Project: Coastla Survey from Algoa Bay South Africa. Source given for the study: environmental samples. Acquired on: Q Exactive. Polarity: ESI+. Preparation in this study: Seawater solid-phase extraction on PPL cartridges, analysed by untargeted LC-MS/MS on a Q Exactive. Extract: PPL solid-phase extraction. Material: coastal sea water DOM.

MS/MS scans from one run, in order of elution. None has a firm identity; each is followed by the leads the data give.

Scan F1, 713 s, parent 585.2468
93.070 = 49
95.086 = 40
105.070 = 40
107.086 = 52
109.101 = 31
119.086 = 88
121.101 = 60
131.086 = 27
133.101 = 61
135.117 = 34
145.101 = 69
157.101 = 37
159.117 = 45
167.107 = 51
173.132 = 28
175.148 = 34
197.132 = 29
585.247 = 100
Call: Best ion formula, uncertain: C34H34N4NaO4+. This ion alone may not settle the call. Estimated probability 0.79.
Annotated peaks: 93.070 C7H9+; 95.086 C7H11+; 105.070 C8H9+; 107.086 C8H11+; 109.101 C8H13+; 119.086 C9H11+; 131.086 C10H11+; 133.101 C10H13+; 135.117 C10H15+; 145.101 C11H13+; 157.101 C12H13+; 159.117 C12H15+; 167.107 C10H15O2+; 173.132 C13H17+; 175.148 C13H19+; 197.132 C15H17+; 585.247 C34H34N4NaO4+ (precursor)

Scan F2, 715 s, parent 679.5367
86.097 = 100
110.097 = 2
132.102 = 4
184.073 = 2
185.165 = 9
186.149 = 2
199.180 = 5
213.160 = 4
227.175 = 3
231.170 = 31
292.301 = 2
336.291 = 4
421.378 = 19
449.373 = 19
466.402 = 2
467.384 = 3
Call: Best ion formula, uncertain: C38H71N4O6+. Estimated probability 0.80.
Annotated peaks: 86.097 C5H12N+; 132.102 C6H14NO2+; 185.165 C10H21N2O+; 199.180 C11H23N2O+; 231.170 C11H23N2O3+; 421.378 C26H49N2O2+; 449.373 C27H49N2O3+

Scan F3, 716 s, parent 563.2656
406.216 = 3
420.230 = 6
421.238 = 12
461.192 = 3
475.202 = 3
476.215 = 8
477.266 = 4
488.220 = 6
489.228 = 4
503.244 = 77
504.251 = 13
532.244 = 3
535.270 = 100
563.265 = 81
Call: Best ion formula, uncertain: C34H35N4O4+. Estimated probability 0.82.
Structure candidates for C34H34N4O4 [M+H]+, most likely first: C=CC1=C(C)c2cc3[nH]c(cc4nc(cc5[nH]c(cc1n2)c(C)c5CCC(=O)O)C(CCOC=O)=C4C)c(C)c3C=C 0.20; other 0.80
Annotated peaks: 477.266 C31H33N4O+; 503.244 C32H31N4O2+; 504.251 C32H32N4O2+•; 535.270 C33H35N4O3+; 563.265 C34H35N4O4+ (precursor)

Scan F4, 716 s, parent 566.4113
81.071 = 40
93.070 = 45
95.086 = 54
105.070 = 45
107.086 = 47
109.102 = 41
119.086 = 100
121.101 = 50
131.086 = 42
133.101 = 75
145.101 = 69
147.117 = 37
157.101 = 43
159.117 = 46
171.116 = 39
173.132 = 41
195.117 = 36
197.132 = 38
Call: Low-mass fragments fit 173.132 C13H17+, 171.116 C13H15+, 159.117 C12H15+, 157.101 C12H13+, 147.117 C11H15+, 145.101 C11H13+, 133.101 C10H13+, 131.086 C10H11+, 119.086 C9H11+, 109.102 C8H13+, 107.086 C8H11+, 105.070 C8H9+, 95.086 C7H11+, 93.070 C7H9+.

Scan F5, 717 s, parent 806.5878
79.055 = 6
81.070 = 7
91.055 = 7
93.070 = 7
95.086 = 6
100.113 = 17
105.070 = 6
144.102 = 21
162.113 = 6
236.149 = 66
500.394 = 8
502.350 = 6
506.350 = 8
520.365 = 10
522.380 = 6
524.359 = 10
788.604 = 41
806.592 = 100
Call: Low-mass fragments fit 162.113 C7H16NO3+, 144.102 C7H14NO2+, 105.070 C8H9+, 95.086 C7H11+, 93.070 C7H9+, 81.070 C6H9+, 79.055 C6H7+.

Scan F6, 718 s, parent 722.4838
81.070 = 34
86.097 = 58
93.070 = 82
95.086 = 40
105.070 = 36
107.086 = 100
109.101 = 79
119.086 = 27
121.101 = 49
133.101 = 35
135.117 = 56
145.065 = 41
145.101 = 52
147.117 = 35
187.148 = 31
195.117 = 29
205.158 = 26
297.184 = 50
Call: Best ion formula, uncertain: C40H68NO10+. Estimated probability 0.78.
Annotated peaks: 81.070 C6H9+; 93.070 C7H9+; 95.086 C7H11+; 105.070 C8H9+; 107.086 C8H11+; 109.101 C8H13+; 119.086 C9H11+; 133.101 C10H13+; 135.117 C10H15+; 145.065 C10H9O+; 145.101 C11H13+; 147.117 C11H15+; 187.148 C14H19+; 195.117 C15H15+; 205.158 C14H21O+; 297.184 C20H25O2+

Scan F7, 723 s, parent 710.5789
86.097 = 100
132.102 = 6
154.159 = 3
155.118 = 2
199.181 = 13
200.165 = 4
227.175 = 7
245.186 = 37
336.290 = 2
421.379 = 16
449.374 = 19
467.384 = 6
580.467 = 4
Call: Best ion formula, uncertain: C39H76N5O6+. Estimated probability 0.62.
Structure candidates for C39H72N4O6 [M+NH4]+, most likely first: CCCCCCCCCCCCC1CC(=O)NC(CC(C)C)C(=O)NC(CC(C)C)C(=O)NC(CC(C)C)C(=O)NC(CC(C)C)C(=O)O1 (in silico) 0.10; other 0.90
Annotated peaks: 86.097 C5H12N+; 132.102 C6H14NO2+; 199.181 C11H23N2O+; 200.165 C11H22NO2+; 227.175 C12H23N2O2+; 245.186 C12H25N2O3+; 421.379 C26H49N2O2+; 449.374 C27H49N2O3+; 467.384 C27H51N2O4+

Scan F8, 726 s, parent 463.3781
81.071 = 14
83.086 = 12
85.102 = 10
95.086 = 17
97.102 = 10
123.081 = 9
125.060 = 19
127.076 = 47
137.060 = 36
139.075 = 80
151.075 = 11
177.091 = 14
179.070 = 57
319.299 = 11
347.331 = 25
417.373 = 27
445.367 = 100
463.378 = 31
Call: Likely formula C29H50O4 ([M+H]+, ion C29H51O4+). Estimated probability 0.87.
Structure candidates for C29H50O4 [M+H]+, most likely first: Alpha-Tocospiro A, CC(=O)C1(O)C(C)=C(C)C(=O)C12CCC(C)(CCCC(C)CCCC(C)CCCC(C)C)O2 0.15; CC(=O)C12OC(C)(CCCC(C)CCCC(C)CCCC(C)C)CCC1(O)C(=O)C(C)=C2C 0.09; CC1=C(CCC(C)(O)CCCC(C)CCCC(C)CCCC(C)C)C(=O)C2(C)OC2(C)C1=O 0.05; CC1=C(C)C(=O)C2(C)OC(C)(CCCC(C)CCCC(C)CCCC(C)C)CCC2(O)C1=O 0.04; CC1=C(C)C(=O)C2(CCC(C)(O)CCCC(C)CCCC(C)CCCC(C)C)OC2(C)C1=O 0.04; other 0.63
Annotated peaks: 81.071 C6H9+; 83.086 C6H11+; 85.102 C6H13+; 95.086 C7H11+; 97.102 C7H13+; 123.081 C8H11O+; 125.060 C7H9O2+; 127.076 C7H11O2+; 137.060 C8H9O2+; 139.075 C8H11O2+; 151.075 C9H11O2+; 177.091 C11H13O2+; 179.070 C10H11O3+; 319.299 C22H39O+; 347.331 C24H43O+; 417.373 C28H49O2+; 445.367 C29H49O3+; 463.378 C29H51O4+ (precursor)

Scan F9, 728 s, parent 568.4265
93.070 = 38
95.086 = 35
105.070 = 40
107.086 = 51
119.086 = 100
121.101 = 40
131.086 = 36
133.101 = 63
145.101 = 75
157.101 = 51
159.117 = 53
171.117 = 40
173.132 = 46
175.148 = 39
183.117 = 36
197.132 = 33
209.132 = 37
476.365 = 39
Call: Low-mass fragments fit 173.132 C13H17+, 171.117 C13H15+, 159.117 C12H15+, 157.101 C12H13+, 145.101 C11H13+, 133.101 C10H13+, 131.086 C10H11+, 119.086 C9H11+, 107.086 C8H11+, 105.070 C8H9+, 95.086 C7H11+, 93.070 C7H9+. Formula candidates: C38H54N3O+, score 0.09.

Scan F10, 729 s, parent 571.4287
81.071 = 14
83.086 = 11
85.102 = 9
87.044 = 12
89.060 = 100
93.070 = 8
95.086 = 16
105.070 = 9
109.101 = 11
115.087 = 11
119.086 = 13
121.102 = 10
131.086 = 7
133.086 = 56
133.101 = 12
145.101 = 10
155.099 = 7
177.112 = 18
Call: Low-mass fragments fit 145.101 C11H13+, 133.101 C10H13+, 133.086 C6H13O3+, 131.086 C10H11+, 119.086 C9H11+, 115.087 C5H11N2O+, 109.101 C8H13+, 105.070 C8H9+, 95.086 C7H11+, 93.070 C7H9+, 89.060 C4H9O2+, 87.044 C4H7O2+, 85.102 C6H13+, 83.086 C6H11+.

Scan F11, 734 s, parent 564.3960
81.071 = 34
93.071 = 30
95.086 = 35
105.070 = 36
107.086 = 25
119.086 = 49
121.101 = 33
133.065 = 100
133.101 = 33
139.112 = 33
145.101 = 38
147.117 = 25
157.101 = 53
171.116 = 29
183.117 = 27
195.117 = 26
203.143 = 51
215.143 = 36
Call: Low-mass fragments fit 157.101 C12H13+, 147.117 C11H15+, 145.101 C11H13+, 139.112 C9H15O+, 133.101 C10H13+, 119.086 C9H11+, 107.086 C8H11+, 105.070 C8H9+, 95.086 C7H11+.

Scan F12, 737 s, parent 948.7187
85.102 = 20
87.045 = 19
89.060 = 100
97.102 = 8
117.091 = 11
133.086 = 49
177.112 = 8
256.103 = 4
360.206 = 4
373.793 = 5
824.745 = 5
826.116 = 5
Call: Likely formula C48H98O16 ([M+NH4]+, ion C48H102NO16+). Estimated probability 0.88.
Structure candidates for C48H98O16 [M+NH4]+, most likely first: CCCCCCCCCCCCCCCCCCOCCOCCOCCOCCOCCOCCOCCOCCOCCOCCOCCOCCOCCOCCOCCO 0.48; other 0.52
Annotated peaks: 85.102 C6H13+; 87.045 C4H7O2+; 89.060 C4H9O2+; 97.102 C7H13+; 117.091 C6H13O2+; 133.086 C6H13O3+; 177.112 C8H17O4+

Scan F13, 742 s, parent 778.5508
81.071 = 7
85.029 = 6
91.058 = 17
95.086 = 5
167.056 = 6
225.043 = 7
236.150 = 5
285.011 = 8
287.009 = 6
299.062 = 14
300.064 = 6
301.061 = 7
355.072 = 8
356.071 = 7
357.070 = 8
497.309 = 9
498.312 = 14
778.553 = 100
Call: Low-mass fragments fit 167.056 C6H7N4O2+, 95.086 C7H11+.

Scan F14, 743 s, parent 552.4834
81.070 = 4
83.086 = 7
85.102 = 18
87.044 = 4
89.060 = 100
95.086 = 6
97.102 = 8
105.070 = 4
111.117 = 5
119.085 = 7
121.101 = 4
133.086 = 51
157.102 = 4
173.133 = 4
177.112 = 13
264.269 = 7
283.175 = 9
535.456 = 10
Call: Tentatively CCCCCCCCCCCCCCCCCCOCCOCCOCCOCCOCCOCCO or a related isomer (C30H62O7, [M+NH4]+). Estimated probability 0.54.
Structure candidates for C30H62O7 [M+NH4]+, most likely first: CCCCCCCCCCCCCCCCCCOCCOCCOCCOCCOCCOCCO 0.54; other 0.46
Annotated peaks: 81.070 C6H9+; 83.086 C6H11+; 85.102 C6H13+; 87.044 C4H7O2+; 95.086 C7H11+; 97.102 C7H13+; 105.070 C8H9+; 111.117 C8H15+; 119.085 C9H11+; 157.102 C12H13+; 173.133 C13H17+; 264.269 C18H34N+; 283.175 C12H27O7+

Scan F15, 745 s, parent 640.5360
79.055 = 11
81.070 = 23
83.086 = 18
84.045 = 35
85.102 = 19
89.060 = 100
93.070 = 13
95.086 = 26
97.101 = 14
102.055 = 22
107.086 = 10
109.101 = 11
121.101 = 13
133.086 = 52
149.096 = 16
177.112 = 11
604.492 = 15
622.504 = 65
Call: Best ion formula, uncertain: C34H74NO9+. Estimated probability 0.58.
Annotated peaks: 79.055 C6H7+; 81.070 C6H9+; 83.086 C6H11+; 85.102 C6H13+; 93.070 C7H9+; 95.086 C7H11+; 97.101 C7H13+; 107.086 C8H11+; 109.101 C8H13+; 149.096 C10H13O+
